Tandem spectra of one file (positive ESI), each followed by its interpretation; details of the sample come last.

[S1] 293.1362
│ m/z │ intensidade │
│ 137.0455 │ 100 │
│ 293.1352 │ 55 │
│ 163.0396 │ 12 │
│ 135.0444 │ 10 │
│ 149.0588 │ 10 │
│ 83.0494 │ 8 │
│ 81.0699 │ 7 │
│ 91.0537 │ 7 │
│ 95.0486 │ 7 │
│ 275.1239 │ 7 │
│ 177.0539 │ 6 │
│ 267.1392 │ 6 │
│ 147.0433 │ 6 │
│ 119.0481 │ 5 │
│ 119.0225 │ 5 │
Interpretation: Low-mass fragments fit 137.0455 C5H5N4O+, 91.0537 C7H7+, 83.0494 C5H7O+, 81.0699 C6H9+. No formula scored well. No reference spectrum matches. tR 3.2 min.

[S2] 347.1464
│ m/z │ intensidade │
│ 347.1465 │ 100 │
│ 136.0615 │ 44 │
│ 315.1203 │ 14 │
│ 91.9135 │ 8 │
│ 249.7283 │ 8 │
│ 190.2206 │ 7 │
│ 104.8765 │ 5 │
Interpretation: Neutral losses: CH4O to 315.1203. Low-mass fragments fit 136.0615 C5H6N5+. No formula scored well. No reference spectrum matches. tR 2.8 min.

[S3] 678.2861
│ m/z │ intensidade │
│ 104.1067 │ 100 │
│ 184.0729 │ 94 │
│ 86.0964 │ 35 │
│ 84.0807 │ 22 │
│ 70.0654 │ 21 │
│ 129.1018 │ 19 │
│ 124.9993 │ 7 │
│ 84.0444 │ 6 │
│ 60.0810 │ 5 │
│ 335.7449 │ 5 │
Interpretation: Low-mass fragments fit 129.1018 C6H13N2O+, 104.1067 C5H14NO+, 86.0964 C5H12N+, 84.0807 C5H10N+, 84.0444 C4H6NO+, 70.0654 C4H8N+. No formula scored well. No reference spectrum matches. tR 2.8 min.

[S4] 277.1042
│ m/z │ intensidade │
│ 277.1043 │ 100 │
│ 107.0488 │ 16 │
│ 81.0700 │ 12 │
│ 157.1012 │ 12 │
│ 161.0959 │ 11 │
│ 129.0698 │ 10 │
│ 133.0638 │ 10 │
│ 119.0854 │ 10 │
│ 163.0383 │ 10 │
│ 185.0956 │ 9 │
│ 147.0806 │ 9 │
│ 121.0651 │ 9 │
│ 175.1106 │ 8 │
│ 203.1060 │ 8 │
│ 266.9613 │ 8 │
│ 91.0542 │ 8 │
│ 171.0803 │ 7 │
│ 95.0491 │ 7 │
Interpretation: Tentative composition C13H18NaO5+. Another ion of the same compound would help confirm this. (p = 0.71). tR 3.3 min.
Annotated peaks: 81.0700 = C6H9+ loss of C7H9NaO5; 91.0542 = C7H7+ loss of C6H11NaO5; 95.0491 = C6H7O+ loss of C7H11NaO4; 107.0488 = C7H7O+ loss of C6H11NaO4; 119.0854 = C9H11+ loss of C4H7NaO5; 121.0651 = C8H9O+ loss of C5H9NaO4; 129.0698 = C10H9+ loss of C3H9NaO5; 133.0638 = C9H9O+ loss of C4H9NaO4; 147.0806 = C10H11O+ loss of C3H7NaO4; 157.1012 = C12H13+ loss of CH5NaO5; 161.0959 = C11H13O+ loss of C2H5NaO4; 163.0383 = C9H7O3+ loss of C4H11NaO2; 171.0803 = C12H11O+ loss of CH7NaO4; 175.1106 = C12H15O+ loss of CH3NaO4; 185.0956 = C13H13O+ loss of H5NaO4; 203.1060 = C13H15O2+ loss of H3NaO3; 277.1043 = precursor

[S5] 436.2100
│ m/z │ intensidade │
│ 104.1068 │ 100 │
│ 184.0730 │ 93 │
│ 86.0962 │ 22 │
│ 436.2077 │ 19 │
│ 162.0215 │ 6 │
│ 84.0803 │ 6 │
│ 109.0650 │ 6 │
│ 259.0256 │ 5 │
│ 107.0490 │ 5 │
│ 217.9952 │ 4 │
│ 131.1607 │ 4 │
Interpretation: Tentative composition C19H35NO8P+. (p = 0.66). tR 3.2 min.
Annotated peaks: 84.0803 = C5H10N+; 86.0962 = C5H12N+; 104.1068 = C5H14NO+; 107.0490 = C7H7O+; 109.0650 = C7H9O+; 184.0730 = C5H15NO4P+; 436.2077 = precursor

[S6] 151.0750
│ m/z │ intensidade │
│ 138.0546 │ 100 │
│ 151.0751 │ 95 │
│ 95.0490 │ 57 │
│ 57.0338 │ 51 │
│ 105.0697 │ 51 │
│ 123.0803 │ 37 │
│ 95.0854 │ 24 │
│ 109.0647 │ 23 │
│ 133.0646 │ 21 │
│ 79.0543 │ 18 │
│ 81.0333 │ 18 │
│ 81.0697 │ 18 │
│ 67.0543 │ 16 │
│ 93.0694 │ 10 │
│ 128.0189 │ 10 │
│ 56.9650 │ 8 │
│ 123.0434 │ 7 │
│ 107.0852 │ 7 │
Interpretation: Composition C9H11O2+; not identified further. (p = 1.00). tR 3.3 min.
Annotated peaks: 57.0338 = C3H5O+ loss of C6H6O; 67.0543 = C5H7+ loss of C4H4O2; 79.0543 = C6H7+ loss of C3H4O2; 81.0333 = C5H5O+ loss of C4H6O; 81.0697 = C6H9+ loss of C3H2O2; 93.0694 = C7H9+ loss of C2H2O2; 95.0490 = C6H7O+ loss of C3H4O; 95.0854 = C7H11+ loss of C2O2; 105.0697 = C8H9+ loss of CH2O2; 107.0852 = C8H11+ loss of CO2; 109.0647 = C7H9O+ loss of C2H2O; 123.0434 = C7H7O2+ loss of C2H4; 123.0803 = C8H11O+ loss of CO; 133.0646 = C9H9O+ loss of H2O; 151.0751 = precursor
Candidates for C9H12O3 [M+H-H2O]+, with the chance of each: 1-(furan-2-yl)-1-hydroxypentan-3-one, CCC(=O)CC(O)c1ccco1: 0.21; other: 0.79

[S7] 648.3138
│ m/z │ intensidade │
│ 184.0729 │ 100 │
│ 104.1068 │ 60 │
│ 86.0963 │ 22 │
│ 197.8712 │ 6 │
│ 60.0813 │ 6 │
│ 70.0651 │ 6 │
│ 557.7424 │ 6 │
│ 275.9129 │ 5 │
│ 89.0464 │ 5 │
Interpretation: Low-mass fragments fit 104.1068 C5H14NO+, 86.0963 C5H12N+, 70.0651 C4H8N+, 60.0813 C3H10N+. Candidate ion formulas, none certain: C37H46NO9+ (80% of fragment height). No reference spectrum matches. tR 2.9 min.

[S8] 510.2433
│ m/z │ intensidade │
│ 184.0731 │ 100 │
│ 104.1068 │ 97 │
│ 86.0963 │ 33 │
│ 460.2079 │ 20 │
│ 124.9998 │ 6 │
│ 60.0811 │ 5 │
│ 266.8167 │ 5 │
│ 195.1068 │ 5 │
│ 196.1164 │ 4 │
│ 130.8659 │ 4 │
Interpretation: Low-mass fragments fit 104.1068 C5H14NO+, 86.0963 C5H12N+, 60.0811 C3H10N+. No formula scored well. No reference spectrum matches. tR 3.0 min.

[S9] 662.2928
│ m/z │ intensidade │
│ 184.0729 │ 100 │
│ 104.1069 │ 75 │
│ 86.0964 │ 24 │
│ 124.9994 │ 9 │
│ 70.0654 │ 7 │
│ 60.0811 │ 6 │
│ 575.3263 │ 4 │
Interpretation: Low-mass fragments fit 104.1069 C5H14NO+, 86.0964 C5H12N+, 70.0654 C4H8N+, 60.0811 C3H10N+. Candidate ion formulas, none certain: C35H45NNaO10+ (90% of fragment height). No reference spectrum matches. tR 3.2 min.

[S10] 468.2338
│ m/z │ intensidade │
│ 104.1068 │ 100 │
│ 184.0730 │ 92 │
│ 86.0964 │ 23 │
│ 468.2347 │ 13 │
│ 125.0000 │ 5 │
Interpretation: A weak lead: LPC 12:2;O2, C20H38NO9P, [M+H]+. (p = 0.75). tR 2.9 min.
Annotated peaks: 86.0964 = C5H12N+; 104.1068 = C5H14NO+; 125.0000 = C2H6O4P+; 184.0730 = C5H15NO4P+; 468.2347 = precursor

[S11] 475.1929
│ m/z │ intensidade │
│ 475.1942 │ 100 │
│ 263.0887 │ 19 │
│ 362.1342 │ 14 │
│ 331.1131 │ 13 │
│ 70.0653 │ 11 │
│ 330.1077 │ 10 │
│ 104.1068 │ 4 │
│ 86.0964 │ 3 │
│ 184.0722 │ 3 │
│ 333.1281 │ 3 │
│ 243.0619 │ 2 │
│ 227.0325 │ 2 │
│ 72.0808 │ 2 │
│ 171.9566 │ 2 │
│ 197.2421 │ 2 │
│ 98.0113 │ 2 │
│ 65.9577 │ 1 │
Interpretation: Low-mass fragments fit 104.1068 C5H14NO+, 86.0964 C5H12N+, 72.0808 C4H10N+, 70.0653 C4H8N+. No formula scored well. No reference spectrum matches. tR 3.0 min.

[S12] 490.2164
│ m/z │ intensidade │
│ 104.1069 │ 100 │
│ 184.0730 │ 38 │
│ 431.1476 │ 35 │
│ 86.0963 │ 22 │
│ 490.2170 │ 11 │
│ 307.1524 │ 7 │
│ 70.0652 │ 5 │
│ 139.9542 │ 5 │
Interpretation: A weak lead: LPC 12:2;O2, C20H38NO9P, [M+Na]+. (p = 0.62). tR 2.9 min.
Annotated peaks: 70.0652 = C4H8N+; 86.0963 = C5H12N+; 104.1069 = C5H14NO+; 307.1524 = C17H23O5+ loss of C3H15NNaO4P; 490.2170 = precursor

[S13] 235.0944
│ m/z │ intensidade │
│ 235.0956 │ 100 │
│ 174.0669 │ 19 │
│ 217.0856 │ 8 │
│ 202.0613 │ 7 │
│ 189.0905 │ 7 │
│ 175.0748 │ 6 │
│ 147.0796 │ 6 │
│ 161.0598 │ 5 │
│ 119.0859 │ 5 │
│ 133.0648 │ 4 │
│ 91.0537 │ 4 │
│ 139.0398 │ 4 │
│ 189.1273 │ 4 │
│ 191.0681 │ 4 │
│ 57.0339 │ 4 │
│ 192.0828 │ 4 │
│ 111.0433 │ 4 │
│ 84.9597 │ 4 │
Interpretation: Low-mass fragments fit 119.0859 C9H11+, 91.0537 C7H7+, 57.0339 C3H5O+. No formula scored well. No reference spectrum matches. tR 3.2 min.

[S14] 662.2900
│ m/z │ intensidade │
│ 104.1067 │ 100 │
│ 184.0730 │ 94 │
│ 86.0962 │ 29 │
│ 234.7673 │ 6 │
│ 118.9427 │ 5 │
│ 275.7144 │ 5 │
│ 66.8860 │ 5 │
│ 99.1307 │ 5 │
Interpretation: Low-mass fragments fit 104.1067 C5H14NO+, 86.0962 C5H12N+. Candidate ion formulas, none certain: C35H45NNaO10+ (69% of fragment height). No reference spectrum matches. tR 2.7 min.

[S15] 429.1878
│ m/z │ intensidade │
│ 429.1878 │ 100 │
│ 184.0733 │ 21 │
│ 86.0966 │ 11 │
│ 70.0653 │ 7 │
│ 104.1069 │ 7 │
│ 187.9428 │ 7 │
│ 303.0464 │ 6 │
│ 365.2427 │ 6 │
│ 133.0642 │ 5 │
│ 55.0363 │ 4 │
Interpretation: Low-mass fragments fit 104.1069 C5H14NO+, 86.0966 C5H12N+, 70.0653 C4H8N+. No formula scored well. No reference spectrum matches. tR 2.8 min.

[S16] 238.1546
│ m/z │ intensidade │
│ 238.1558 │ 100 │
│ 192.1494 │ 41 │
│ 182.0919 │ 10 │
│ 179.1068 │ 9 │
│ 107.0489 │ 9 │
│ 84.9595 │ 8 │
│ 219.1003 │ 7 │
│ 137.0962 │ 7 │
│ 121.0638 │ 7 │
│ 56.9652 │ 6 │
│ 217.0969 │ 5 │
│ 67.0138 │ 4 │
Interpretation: Tentative composition C12H20N3O2+. This scan alone may not settle the call. (p = 0.79). tR 3.0 min.
Annotated peaks: 107.0489 = C7H7O+ loss of C5H13N3O; 121.0638 = C8H9O+ loss of C4H11N3O; 137.0962 = C9H13O+ loss of C3H7N3O; 179.1068 = C11H15O2+ loss of CH5N3; 182.0919 = C8H12N3O2+ loss of C4H8; 192.1494 = C11H18N3+ loss of CH2O2; 238.1558 = precursor

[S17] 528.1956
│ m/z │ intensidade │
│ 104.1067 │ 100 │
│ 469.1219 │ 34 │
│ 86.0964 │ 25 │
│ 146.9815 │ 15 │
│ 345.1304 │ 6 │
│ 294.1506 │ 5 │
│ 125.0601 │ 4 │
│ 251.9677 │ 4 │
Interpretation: Neutral losses: C3H9N to 469.1219. Low-mass fragments fit 104.1067 C5H14NO+, 86.0964 C5H12N+. Candidate ion formulas, none certain: C22H36NNaO10P+ (85% of fragment height). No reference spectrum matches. tR 2.8 min.

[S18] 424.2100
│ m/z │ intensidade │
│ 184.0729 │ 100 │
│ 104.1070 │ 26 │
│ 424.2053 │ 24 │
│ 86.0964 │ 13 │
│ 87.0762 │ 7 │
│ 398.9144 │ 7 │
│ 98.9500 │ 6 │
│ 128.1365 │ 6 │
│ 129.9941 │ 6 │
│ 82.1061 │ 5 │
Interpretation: Ion C18H35NO8P+, likely [M+H]+ of C18H34NO8P; structure open. Class: Glycerophospholipids. (p = 0.88). tR 2.9 min.
Annotated peaks: 86.0964 = C5H12N+; 104.1070 = C5H14NO+; 184.0729 = C5H15NO4P+; 424.2053 = precursor

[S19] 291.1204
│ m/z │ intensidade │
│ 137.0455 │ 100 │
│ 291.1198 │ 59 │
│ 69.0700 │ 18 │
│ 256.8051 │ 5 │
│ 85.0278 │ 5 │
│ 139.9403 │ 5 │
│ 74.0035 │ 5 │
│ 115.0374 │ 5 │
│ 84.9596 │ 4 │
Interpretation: Low-mass fragments fit 137.0455 C5H5N4O+, 85.0278 C4H5O2+, 69.0700 C5H9+. No formula scored well. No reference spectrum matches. tR 2.7 min.

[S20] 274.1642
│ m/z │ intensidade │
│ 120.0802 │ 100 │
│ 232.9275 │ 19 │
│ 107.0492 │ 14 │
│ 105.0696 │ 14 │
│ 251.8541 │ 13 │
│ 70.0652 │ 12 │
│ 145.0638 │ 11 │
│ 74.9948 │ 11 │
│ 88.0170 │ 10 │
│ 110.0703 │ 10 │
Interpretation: Low-mass fragments fit 70.0652 C4H8N+. Candidate ion formulas, none certain: C13H24NO5+ (58% of fragment height). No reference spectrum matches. tR 2.9 min.

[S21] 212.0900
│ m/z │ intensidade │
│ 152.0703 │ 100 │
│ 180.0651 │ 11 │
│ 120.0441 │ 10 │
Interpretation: Neutral losses: CH4O to 180.0651, C2H4O2 to 152.0703. Low-mass fragments fit 152.0703 C8H10NO2+. No formula scored well. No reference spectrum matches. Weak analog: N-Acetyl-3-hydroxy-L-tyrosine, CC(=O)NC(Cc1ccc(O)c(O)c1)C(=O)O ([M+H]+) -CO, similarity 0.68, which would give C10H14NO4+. tR 2.9 min.

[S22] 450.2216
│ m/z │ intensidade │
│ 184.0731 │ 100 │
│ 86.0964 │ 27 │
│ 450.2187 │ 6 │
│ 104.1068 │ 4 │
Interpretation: Ion C20H37NO8P+, likely [M+H]+ of C20H36NO8P; structure open. (p = 0.71). tR 3.1 min.
Annotated peaks: 86.0964 = C5H12N+; 104.1068 = C5H14NO+; 184.0731 = C5H15NO4P+
Candidates for C20H36NO8P [M+H]+, with the chance of each: CCCC=CC(=O)OCC(COP(=O)([O-])OCC[N+](C)(C)C)OC(=O)C=CCCC (in silico): 0.12; other: 0.88

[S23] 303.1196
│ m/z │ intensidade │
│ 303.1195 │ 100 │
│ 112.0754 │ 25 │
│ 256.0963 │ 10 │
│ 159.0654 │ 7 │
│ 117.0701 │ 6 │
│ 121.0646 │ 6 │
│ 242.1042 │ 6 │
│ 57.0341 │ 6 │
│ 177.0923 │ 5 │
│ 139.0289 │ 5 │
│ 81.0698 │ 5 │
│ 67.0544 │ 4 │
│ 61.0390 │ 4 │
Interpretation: Tentative composition C15H20NaO5+. This scan alone may not settle the call. tR 3.1 min.

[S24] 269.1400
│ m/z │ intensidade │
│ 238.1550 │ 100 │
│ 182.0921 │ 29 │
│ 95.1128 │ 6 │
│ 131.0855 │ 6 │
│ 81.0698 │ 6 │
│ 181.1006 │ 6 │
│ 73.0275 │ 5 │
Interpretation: Low-mass fragments fit 131.0855 C10H11+, 81.0698 C6H9+. No formula scored well. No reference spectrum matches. tR 3.1 min.

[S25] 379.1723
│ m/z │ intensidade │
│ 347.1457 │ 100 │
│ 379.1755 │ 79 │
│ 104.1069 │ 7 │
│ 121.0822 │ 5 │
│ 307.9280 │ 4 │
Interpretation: Neutral losses: CH4O to 347.1457. Low-mass fragments fit 104.1069 C5H14NO+. No formula scored well. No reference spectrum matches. tR 2.9 min.

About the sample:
Organism: Mus musculus
MS platform: Q Exactive
Preparation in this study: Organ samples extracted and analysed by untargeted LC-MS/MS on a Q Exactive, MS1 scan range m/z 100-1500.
Sex: female
Dataset: ABX 3D Mouse Plates 22-28
Tags: 3DMouse
